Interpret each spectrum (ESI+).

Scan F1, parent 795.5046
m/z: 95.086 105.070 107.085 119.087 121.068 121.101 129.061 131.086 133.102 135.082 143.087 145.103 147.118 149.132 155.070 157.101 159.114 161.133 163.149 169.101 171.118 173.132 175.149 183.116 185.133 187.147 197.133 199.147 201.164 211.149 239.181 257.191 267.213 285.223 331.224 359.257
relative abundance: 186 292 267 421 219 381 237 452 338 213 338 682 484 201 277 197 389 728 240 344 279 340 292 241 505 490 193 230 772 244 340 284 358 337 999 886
Fragments with one fitting formula: 169.101 C13H13+, 161.133 C12H17+, 131.086 C10H11+, 121.101 C9H13+, 105.070 C8H9+. No formula scored well. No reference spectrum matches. tR 7.9 min.

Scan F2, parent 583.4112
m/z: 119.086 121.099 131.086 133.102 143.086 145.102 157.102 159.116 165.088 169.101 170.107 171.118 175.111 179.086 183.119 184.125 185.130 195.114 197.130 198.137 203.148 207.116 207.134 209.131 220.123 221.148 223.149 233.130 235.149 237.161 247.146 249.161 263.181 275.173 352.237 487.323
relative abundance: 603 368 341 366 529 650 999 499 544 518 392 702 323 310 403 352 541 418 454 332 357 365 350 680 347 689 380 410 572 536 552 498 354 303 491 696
Assigned ions: 487.323 C33H43O3+, 235.149 C18H19+, 157.102 C12H13+, 119.086 C9H11+. Tentative composition C35H55N2O5+. tR 8.0 min.

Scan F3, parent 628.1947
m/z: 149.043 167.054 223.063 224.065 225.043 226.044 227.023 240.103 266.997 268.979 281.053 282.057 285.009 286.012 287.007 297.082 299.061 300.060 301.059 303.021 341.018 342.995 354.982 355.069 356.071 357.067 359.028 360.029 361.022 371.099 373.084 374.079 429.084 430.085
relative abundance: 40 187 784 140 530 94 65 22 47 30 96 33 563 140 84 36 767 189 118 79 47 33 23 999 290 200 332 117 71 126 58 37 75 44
Likely siloxane background ion. tR 8.2 min.

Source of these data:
Study organism: Coral
Instrument: Q Exactive
Project: Coral Organelles
Repository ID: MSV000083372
